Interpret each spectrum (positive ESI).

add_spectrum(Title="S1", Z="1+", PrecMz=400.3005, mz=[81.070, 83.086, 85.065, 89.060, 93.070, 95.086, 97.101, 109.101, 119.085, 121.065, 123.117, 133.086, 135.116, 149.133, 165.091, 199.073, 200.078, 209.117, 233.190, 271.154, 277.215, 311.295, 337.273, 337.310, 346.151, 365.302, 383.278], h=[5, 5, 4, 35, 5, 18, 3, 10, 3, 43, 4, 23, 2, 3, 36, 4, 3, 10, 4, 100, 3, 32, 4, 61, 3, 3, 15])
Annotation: Low-mass fragments fit 95.086 C7H11+, 93.070 C7H9+, 89.060 C4H9O2+, 81.070 C6H9+. Possible markers: 89.060 (polyethylene glycol unit). No formula scored well. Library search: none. tR 337 s.

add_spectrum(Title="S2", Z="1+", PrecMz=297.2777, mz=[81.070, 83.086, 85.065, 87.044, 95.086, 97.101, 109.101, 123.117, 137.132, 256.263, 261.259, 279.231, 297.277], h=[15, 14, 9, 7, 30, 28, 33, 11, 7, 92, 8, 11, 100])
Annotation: Best ion formula, uncertain: C19H37O2+. tR 339 s.
Peak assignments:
- 297.277: C19H37O2+ precursor
- 261.259: C19H33+ loss of 2 H2O
- 137.132: C10H17+ loss of C9H20O2
- 123.117: C9H15+ loss of C10H22O2
- 109.101: C8H13+ loss of C11H24O2
- 97.101: C7H13+
- 95.086: C7H11+
- 87.044: C4H7O2+
- 85.065: C5H9O+
- 83.086: C6H11+
- 81.070: C6H9+

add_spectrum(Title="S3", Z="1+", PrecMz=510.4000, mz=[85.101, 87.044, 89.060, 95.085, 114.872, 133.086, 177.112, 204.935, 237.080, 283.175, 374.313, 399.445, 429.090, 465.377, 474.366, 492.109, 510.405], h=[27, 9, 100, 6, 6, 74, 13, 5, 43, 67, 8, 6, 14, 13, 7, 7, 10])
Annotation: Best ion formula, uncertain: C26H56NO8+. tR 340 s.
Peak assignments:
- 510.405: C26H56NO8+ precursor
- 465.377: C25H53O7+ loss of CH3NO
- 283.175: C12H27O7+
- 177.112: C8H17O4+
- 133.086: C6H13O3+
- 95.085: C7H11+
- 89.060: C4H9O2+
- 87.044: C4H7O2+
- 85.101: C6H13+

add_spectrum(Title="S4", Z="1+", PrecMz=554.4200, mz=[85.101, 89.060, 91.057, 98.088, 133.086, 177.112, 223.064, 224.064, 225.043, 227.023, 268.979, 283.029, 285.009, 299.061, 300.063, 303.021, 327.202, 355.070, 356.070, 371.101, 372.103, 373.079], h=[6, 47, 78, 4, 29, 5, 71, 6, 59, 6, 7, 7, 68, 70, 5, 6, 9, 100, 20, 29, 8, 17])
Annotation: Likely siloxane background ion. tR 340 s.

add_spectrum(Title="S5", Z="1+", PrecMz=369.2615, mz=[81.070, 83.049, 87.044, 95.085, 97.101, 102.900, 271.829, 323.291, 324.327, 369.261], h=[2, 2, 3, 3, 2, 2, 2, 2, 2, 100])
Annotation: [M+Na]+ of C19H38O5; a weak lead is 2-[2-(2-dodecoxyethoxy)ethoxy]ethyl formate, CCCCCCCCCCCCOCCOCCOCCOC=O or something close to it. This ion alone may not settle the call. tR 340 s.
Peak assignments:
- 369.261: C19H38NaO5+ precursor
- 97.101: C7H13+
- 95.085: C7H11+
- 87.044: C4H7O2+
- 83.049: C5H7O+
- 81.070: C6H9+

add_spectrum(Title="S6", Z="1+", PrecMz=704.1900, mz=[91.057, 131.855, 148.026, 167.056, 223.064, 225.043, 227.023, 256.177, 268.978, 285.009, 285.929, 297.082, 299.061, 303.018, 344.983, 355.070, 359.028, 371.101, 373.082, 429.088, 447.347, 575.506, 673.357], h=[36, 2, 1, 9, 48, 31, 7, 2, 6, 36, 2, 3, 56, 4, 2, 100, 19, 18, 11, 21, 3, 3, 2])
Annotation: Likely siloxane background ion. tR 344 s.

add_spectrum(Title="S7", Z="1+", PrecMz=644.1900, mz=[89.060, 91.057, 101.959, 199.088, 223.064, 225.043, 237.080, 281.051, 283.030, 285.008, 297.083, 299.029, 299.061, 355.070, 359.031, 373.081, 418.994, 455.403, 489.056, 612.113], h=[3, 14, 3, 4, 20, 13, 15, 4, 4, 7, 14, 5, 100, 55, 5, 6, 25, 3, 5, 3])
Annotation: Likely siloxane background ion. tR 345 s.

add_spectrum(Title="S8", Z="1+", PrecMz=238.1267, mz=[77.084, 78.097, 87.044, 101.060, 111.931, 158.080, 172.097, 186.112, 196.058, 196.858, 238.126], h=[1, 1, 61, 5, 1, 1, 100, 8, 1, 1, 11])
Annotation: Low-mass fragments fit 87.044 C4H7O2+. Formula candidates: C9H20NO6+ (81% of fragment height). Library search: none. tR 346 s.

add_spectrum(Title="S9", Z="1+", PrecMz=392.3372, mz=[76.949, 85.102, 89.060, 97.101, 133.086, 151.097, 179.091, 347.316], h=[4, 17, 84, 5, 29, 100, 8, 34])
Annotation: Best ion formula, uncertain: C21H46NO5+. tR 349 s.
Peak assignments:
- 347.316: C20H43O4+ loss of CH3NO
- 179.091: C7H15O5+
- 151.097: C6H15O4+
- 97.101: C7H13+
- 85.102: C6H13+
Chance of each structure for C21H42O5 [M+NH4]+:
- CCCCCCCCCCCCCCOCCOCCOCCOC=O (in silico): 0.16
- not listed: 0.84

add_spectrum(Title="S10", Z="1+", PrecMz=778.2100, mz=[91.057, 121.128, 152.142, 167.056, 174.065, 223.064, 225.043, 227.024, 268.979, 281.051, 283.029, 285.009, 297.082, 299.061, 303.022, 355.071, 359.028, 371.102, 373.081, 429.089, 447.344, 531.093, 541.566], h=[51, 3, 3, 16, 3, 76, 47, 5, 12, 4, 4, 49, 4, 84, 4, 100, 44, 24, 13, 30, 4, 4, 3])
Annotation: Likely siloxane background ion. tR 351 s.

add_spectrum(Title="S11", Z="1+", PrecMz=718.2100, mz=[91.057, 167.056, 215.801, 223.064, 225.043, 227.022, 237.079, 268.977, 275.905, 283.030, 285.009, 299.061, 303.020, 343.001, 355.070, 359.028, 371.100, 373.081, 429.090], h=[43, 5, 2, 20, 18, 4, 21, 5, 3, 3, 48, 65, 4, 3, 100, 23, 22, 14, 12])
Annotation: Likely siloxane background ion. tR 353 s.

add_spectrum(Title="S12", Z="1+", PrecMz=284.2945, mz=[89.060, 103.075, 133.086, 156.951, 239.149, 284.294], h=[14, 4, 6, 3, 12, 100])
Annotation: The ion is C18H38NO+. tR 354 s.

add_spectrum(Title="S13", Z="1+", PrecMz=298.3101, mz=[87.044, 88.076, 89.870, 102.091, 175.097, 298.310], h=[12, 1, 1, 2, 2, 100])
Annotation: Best ion formula, uncertain: C19H40NO+. tR 356 s.

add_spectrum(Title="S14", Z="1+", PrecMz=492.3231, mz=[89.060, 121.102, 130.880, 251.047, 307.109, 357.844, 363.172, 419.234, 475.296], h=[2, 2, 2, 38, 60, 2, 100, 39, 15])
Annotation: [M+NH4]+ of C28H43O4P; best candidate, uncertain: bis(2,4-ditert-butylphenyl) hydrogen phosphate, CC(C)(C)c1ccc(OP(=O)(O)Oc2ccc(C(C)(C)C)cc2C(C)(C)C)c(C(C)(C)C)c1. tR 358 s.
Peak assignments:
- 475.296: C28H44O4P+ loss of NH3
- 419.234: C24H36O4P+ loss of C4H11N
- 363.172: C20H28O4P+ loss of C8H19N
- 307.109: C16H20O4P+ loss of C12H27N
- 251.047: C12H12O4P+
Chance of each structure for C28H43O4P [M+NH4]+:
- bis(2,4-ditert-butylphenyl) hydrogen phosphate, CC(C)(C)c1ccc(OP(=O)(O)Oc2ccc(C(C)(C)C)cc2C(C)(C)C)c(C(C)(C)C)c1: 0.63
- bis(2,6-ditert-butylphenyl) hydrogen phosphate, CC(C)(C)c1cccc(C(C)(C)C)c1OP(=O)(O)Oc1c(C(C)(C)C)cccc1C(C)(C)C: 0.04
- bis(3,5-ditert-butylphenyl) hydrogen phosphate, CC(C)(C)c1cc(OP(=O)(O)Oc2cc(C(C)(C)C)cc(C(C)(C)C)c2)cc(C(C)(C)C)c1: 0.03
- not listed: 0.30

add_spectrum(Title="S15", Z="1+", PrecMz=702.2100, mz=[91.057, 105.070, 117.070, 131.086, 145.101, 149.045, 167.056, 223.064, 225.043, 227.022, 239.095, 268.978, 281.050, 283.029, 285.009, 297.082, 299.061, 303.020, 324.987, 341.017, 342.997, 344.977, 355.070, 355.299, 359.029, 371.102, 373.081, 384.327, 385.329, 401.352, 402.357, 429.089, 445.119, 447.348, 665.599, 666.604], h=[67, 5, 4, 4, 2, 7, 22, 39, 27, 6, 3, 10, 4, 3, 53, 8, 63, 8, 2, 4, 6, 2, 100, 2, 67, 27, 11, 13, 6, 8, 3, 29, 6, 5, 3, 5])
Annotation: Likely siloxane background ion. tR 360 s.

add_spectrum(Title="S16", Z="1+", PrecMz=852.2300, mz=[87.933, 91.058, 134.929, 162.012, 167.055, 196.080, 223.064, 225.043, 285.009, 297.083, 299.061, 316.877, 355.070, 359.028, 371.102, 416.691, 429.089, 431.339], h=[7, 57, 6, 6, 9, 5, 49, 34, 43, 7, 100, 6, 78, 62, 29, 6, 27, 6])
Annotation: Likely siloxane background ion. tR 361 s.

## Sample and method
Mass spectrometer: Q-Exactive
Run type: blank
Title: Methylobacter Natural Product Discovery
MassIVE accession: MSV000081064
